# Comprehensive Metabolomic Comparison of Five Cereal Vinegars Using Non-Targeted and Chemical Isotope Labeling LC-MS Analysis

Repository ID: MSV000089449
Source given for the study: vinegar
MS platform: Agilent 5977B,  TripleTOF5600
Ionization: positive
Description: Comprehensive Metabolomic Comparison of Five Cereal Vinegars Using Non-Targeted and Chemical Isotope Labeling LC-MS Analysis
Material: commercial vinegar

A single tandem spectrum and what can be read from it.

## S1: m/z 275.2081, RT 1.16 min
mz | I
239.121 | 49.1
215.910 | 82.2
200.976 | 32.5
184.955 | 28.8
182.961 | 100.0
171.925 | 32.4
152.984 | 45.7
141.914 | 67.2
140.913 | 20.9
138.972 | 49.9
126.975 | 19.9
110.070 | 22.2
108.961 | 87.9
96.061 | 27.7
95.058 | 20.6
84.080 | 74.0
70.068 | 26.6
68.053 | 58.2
By mass alone: 84.080 C5H10N+. Commonly read as 84.080 (lysine or pipecolate immonium), though other structures fit. No confident formula. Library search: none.
